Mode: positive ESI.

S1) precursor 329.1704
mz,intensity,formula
329.1708,100,C15H25N2O6+ precursor
314.1467,6,C14H22N2O6+•
285.1516,5,
270.1573,12,C13H22N2O4+•
230.1579,20,
229.1545,10,C11H21N2O3+
216.1425,6,
215.1391,4,C10H19N2O3+
209.0921,14,C10H13N2O3+
163.0865,6,C9H11N2O+
155.0814,4,C7H11N2O2+
150.0787,10,C8H10N2O+•
136.0758,7,C8H10NO+
129.1023,4,C6H13N2O+
120.0810,23,C8H10N+
116.0708,5,C5H10NO2+
86.0969,15,C5H12N+
84.0813,4,C5H10N+
Interpretation: Ion formula probably C15H25N2O6+. The call may need more than this one scan. It comes off at 206 s.

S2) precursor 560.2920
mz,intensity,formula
332.1801,7,
243.1336,26,C11H19N2O4+
229.1182,51,C10H17N2O4+
215.1391,22,C10H19N2O3+
213.1597,13,C11H21N2O2+
201.1233,42,C9H17N2O3+
201.0870,19,C8H13N2O4+
197.1283,8,C10H17N2O2+
185.1648,17,C10H21N2O+
183.1128,9,C9H15N2O2+
173.1285,12,C8H17N2O2+
157.1334,8,C8H17N2O+
148.0606,7,C5H10NO4+
129.1025,8,C6H13N2O+
102.0553,15,C4H8NO2+
86.0970,100,C5H12N+
84.0813,7,C5H10N+
84.0449,12,C4H6NO+
Interpretation: [M+H]+ of C24H41N5O10; a weak lead is CCC(C)C(NC(=O)C(C)NC(=O)C(CC(C)C)NC(=O)C(N)CCC(=O)O)C(=O)NC(CC(=O)O)C(=O)O or something close to it. It comes off at 208 s.

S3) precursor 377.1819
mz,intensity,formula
360.1555,23,C18H22N3O5+ (loss of NH3)
359.1714,19,C18H23N4O4+ (loss of H2O)
343.1287,89,
331.0919,34,
317.0767,47,
301.1182,94,C16H17N2O4+ (loss of C2H8N2O)
289.0818,33,C14H13N2O5+ (loss of C4H12N2)
263.1390,76,C14H19N2O3+
243.0896,23,C14H13NO3+•
234.1237,56,C12H16N3O2+
227.1187,21,C14H15N2O+
184.1080,22,C8H14N3O2+
130.0652,24,C9H8N+
129.1023,33,C6H13N2O+
120.0810,100,C8H10N+
116.0708,33,C5H10NO2+
86.0970,85,C5H12N+
84.0814,22,C5H10N+
Interpretation: [M+H]+ of C18H24N4O5; a weak lead is Asn-Phe-Pro, NC(=O)CC(N)C(=O)NC(Cc1ccccc1)C(=O)N1CCCC1C(=O)O or something close to it. It comes off at 208 s.
Chance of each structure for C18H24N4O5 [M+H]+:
Asn-Phe-Pro, NC(=O)CC(N)C(=O)NC(Cc1ccccc1)C(=O)N1CCCC1C(=O)O 0.38
other 0.62

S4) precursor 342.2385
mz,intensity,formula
325.1289,2,
307.1181,1,
289.1066,1,
261.1111,1,
229.1542,3,
227.1753,17,C12H23N2O2+
201.1239,1,
199.1805,49,C11H23N2O+
184.0733,4,
143.1178,1,
136.0618,1,
129.1023,4,
120.0812,3,
116.0709,67,C5H10NO2+
110.0716,2,
86.0970,100,C5H12N+
84.0813,4,C5H10N+
84.0450,3,
Interpretation: [M+H]+ of C17H31N3O4; a weak lead is Ile-Ile-Pro, CCC(C)C(N)C(=O)NC(C(=O)N1CCCC1C(=O)O)C(C)CC or something close to it. Class: Carboxylic acids and derivatives. It comes off at 213 s.
Chance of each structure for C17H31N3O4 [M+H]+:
Ile-Ile-Pro, CCC(C)C(N)C(=O)NC(C(=O)N1CCCC1C(=O)O)C(C)CC 0.25
Ile-Leu-Pro, CCC(C)C(N)C(=O)NC(CC(C)C)C(=O)N1CCCC1C(=O)O 0.08
Leu-Ile-Pro, CCC(C)C(NC(=O)C(N)CC(C)C)C(=O)N1CCCC1C(=O)O 0.05
Leu-Leu-Pro, CC(C)CC(N)C(=O)NC(CC(C)C)C(=O)N1CCCC1C(=O)O 0.05
other 0.57

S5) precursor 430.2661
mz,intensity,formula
299.1712,8,C13H23N4O4+
260.1610,7,C11H22N3O4+
242.1497,17,C11H20N3O3+
228.1341,18,C10H18N3O3+
200.1394,12,C9H18N3O2+
200.1027,7,C8H14N3O3+
187.1441,7,C9H19N2O2+
183.1128,11,C9H15N2O2+
171.1127,9,C8H15N2O2+
147.0763,13,C5H11N2O3+
143.1179,18,C7H15N2O+
132.1020,10,C6H14NO2+
130.0500,8,C5H8NO3+
129.1023,21,C6H13N2O+
101.0713,13,C4H9N2O+
86.0969,100,C5H12N+
84.0813,14,C5H10N+
84.0449,13,C4H6NO+
Interpretation: C19H36N5O6+; most likely C19H35N5O6 as [M+H]+. No structure assigned. It comes off at 217 s.

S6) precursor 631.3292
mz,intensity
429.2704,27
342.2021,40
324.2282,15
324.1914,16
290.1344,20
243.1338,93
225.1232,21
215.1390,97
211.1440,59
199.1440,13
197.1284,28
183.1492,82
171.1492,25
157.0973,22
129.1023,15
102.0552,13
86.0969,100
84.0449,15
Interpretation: By mass alone: 171.1492 C9H19N2O+, 157.0973 C7H13N2O2+, 129.1023 C6H13N2O+, 102.0552 C4H8NO2+, 86.0969 C5H12N+, 84.0449 C4H6NO+. Possible markers: 84.0449 (glutamate or glutamine fragment). Formula candidates: C27H47N6O11+ (score 0.30, explains 100%). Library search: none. It comes off at 219 s.

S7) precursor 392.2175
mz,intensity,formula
392.2158,20,C20H30N3O5+ precursor
279.1337,100,C14H19N2O4+
263.1414,7,
211.1440,24,C11H19N2O2+
185.0921,7,C8H13N2O3+
183.1492,40,C10H19N2O+
182.0810,9,C9H12NO3+
167.0815,16,C8H11N2O2+
166.0862,7,C9H12NO2+
165.0544,6,C9H9O3+
149.0233,8,C8H5O3+
136.0756,19,C8H10NO+
132.1020,12,C6H14NO2+
120.0810,18,C8H10N+
116.0708,15,C5H10NO2+
86.0970,83,C5H12N+
84.0813,8,C5H10N+
84.0449,9,C4H6NO+
Interpretation: [M+H]+ of C20H29N3O5; a weak lead is Ile-Pro-Tyr, CCC(C)C(N)C(=O)N1CCCC1C(=O)NC(Cc1ccc(O)cc1)C(=O)O or something close to it. It comes off at 220 s.
Chance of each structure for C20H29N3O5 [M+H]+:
Ile-Pro-Tyr, CCC(C)C(N)C(=O)N1CCCC1C(=O)NC(Cc1ccc(O)cc1)C(=O)O 0.18
Leu-Pro-Tyr, CC(C)CC(N)C(=O)N1CCCC1C(=O)NC(Cc1ccc(O)cc1)C(=O)O 0.18
other 0.64

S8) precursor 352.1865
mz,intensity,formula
260.1102,3,
253.1182,15,C12H17N2O4+ (loss of C5H9NO)
239.1365,7,
221.0924,3,
207.1129,4,C11H15N2O2+
193.0971,8,C10H13N2O2+
187.1077,26,C8H15N2O3+
166.0862,27,C9H12NO2+
159.1127,100,C7H15N2O2+
136.0757,19,C8H10NO+
132.1020,4,
129.1022,5,C6H13N2O+
120.0810,27,C8H10N+
114.0916,10,C6H12NO+
87.0558,8,C3H7N2O+
86.0970,21,C5H12N+
84.0813,5,C5H10N+
84.0449,3,
Interpretation: [M+H]+ of C17H25N3O5; a weak lead is Val-Ser-Phe, CC(C)C(N)C(=O)NC(CO)C(=O)NC(Cc1ccccc1)C(=O)O or something close to it. It comes off at 225 s.
Chance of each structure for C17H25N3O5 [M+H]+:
Val-Ser-Phe, CC(C)C(N)C(=O)NC(CO)C(=O)NC(Cc1ccccc1)C(=O)O 0.62
Ser-Val-Phe, CC(C)C(NC(=O)C(N)CO)C(=O)NC(Cc1ccccc1)C(=O)O 0.03
other 0.35

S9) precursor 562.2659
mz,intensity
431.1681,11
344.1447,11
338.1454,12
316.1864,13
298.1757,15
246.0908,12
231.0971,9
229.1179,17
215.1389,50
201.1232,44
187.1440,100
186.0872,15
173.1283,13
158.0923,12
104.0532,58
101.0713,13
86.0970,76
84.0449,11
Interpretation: By mass alone: 173.1283 C8H17N2O2+, 158.0923 C6H12N3O2+, 101.0713 C4H9N2O+, 86.0970 C5H12N+, 84.0449 C4H6NO+. Possible markers: 86.0970 (leucine or isoleucine immonium). No formula scored well. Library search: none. It comes off at 226 s.

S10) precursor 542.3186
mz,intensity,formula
344.1814,100,C15H26N3O6+
326.1708,5,C15H24N3O5+
247.1287,6,C10H19N2O5+
245.1126,4,
229.1182,28,C10H17N2O4+
227.1025,66,C10H15N2O4+
199.1440,6,C10H19N2O2+
199.1076,49,C9H15N2O3+
197.1285,3,
183.1131,9,C9H15N2O2+
171.1491,14,C9H19N2O+
169.1335,4,
129.1023,4,
120.0808,4,
102.0554,4,
86.0969,14,C5H12N+
84.0815,4,
84.0449,4,C4H6NO+
Interpretation: C25H44N5O8+; most likely C25H43N5O8 as [M+H]+. No structure assigned. It comes off at 229 s.
Chance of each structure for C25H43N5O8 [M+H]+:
CC(C)C(N)C(=O)NC(C(=O)N1CCCC1C(=O)NC(CCC(=O)O)C(=O)NC(C(=O)O)C(C)C)C(C)C (in silico) 0.10
other 0.90

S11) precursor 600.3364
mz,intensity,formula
398.2396,16,
370.2452,7,
285.1556,66,
257.1609,20,C11H21N4O3+
240.1342,12,C11H18N3O3+
229.1546,25,C11H21N2O3+
216.0977,7,C8H14N3O4+
215.1391,20,C10H19N2O3+
203.1026,33,C8H15N2O4+
172.0716,74,C6H10N3O3+
171.1491,7,C9H19N2O+
155.0812,8,C7H11N2O2+
155.0452,13,C6H7N2O3+
129.1024,13,C6H13N2O+
127.0504,8,C5H7N2O2+
120.0811,7,C8H10N+
86.0970,100,C5H12N+
84.0814,8,C5H10N+
Interpretation: C26H46N7O9+; most likely C26H45N7O9 as [M+H]+. No structure assigned. It comes off at 231 s.

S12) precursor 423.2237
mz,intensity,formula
341.1709,53,C16H25N2O6+ (loss of C4H6N2)
311.1231,22,C14H19N2O6+
271.1286,24,C12H19N2O5+
265.1541,28,C14H21N2O3+
258.1445,35,C11H20N3O4+
213.1234,29,C10H17N2O3+
207.1129,18,C11H15N2O2+
173.1284,22,C8H17N2O2+
166.0862,52,C9H12NO2+
159.1126,29,C7H15N2O2+
159.0764,69,C6H11N2O3+
136.0756,34,C8H10NO+
131.0813,22,
129.1023,33,C6H13N2O+
120.0810,53,C8H10N+
86.0969,100,C5H12N+
84.0813,23,C5H10N+
84.0449,16,C4H6NO+
Interpretation: C20H31N4O6+; most likely C20H30N4O6 as [M+H]+. No structure assigned. It comes off at 237 s.

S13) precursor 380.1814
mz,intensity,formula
263.1026,3,
235.1078,4,
217.0980,3,
215.1027,17,C9H15N2O4+
201.1238,3,
187.1077,100,C8H15N2O3+
170.0810,2,
169.0973,8,C8H13N2O2+
166.0862,17,C9H12NO2+
142.0863,13,C7H12NO2+
136.0757,3,
129.1024,4,C6H13N2O+
127.0867,12,C6H11N2O+
120.0810,39,C8H10N+
88.0398,3,
86.0970,15,C5H12N+
84.0814,4,C5H10N+
84.0449,4,
Interpretation: [M+H]+ of C18H25N3O6; probably Asp-Val-Phe, CC(C)C(NC(=O)C(N)CC(=O)O)C(=O)NC(Cc1ccccc1)C(=O)O or a near isomer. It comes off at 238 s.
Chance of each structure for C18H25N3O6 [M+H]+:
Asp-Val-Phe, CC(C)C(NC(=O)C(N)CC(=O)O)C(=O)NC(Cc1ccccc1)C(=O)O 0.71
other 0.29

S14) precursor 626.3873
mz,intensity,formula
466.3029,9,C23H40N5O5+
414.2347,79,C18H32N5O6+
353.2186,4,
325.1871,25,
297.1917,11,
254.1498,66,C12H20N3O3+
226.1550,17,C11H20N3O2+
185.1647,7,C10H21N2O+
172.1077,4,
171.1128,8,C8H15N2O2+
161.0920,8,C6H13N2O3+
155.0815,100,C7H11N2O2+
143.1180,5,C7H15N2O+
136.0758,3,
129.1025,6,C6H13N2O+
127.0867,10,C6H11N2O+
120.0809,4,C8H10N+
86.0970,15,C5H12N+
Interpretation: Ion formula probably C29H52N7O8+. It comes off at 242 s.

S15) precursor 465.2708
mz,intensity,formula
253.1182,16,C12H17N2O4+
243.1337,5,C11H19N2O4+
233.1650,4,C14H21N2O+
223.1077,21,C11H15N2O3+
215.1391,22,C10H19N2O3+
213.1597,10,C11H21N2O2+
197.1286,7,C10H17N2O2+
185.1648,19,C10H21N2O+
185.1289,6,C9H17N2O2+
171.1128,4,C8H15N2O2+
166.0863,5,C9H12NO2+
157.1335,7,C8H17N2O+
143.1179,5,C7H15N2O+
129.0658,5,C5H9N2O2+
120.0810,100,C8H10N+
102.0554,4,
86.0970,57,C5H12N+
84.0450,5,C4H6NO+
Interpretation: Ion formula probably C23H37N4O6+. Class: Polypeptides. It comes off at 243 s.

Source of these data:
Source given for the study: environmental samples
Acquired on: Q Exactive
Sample: material: seawater dissolved organic matter; method: IODA acquisition, positive mode
Dataset: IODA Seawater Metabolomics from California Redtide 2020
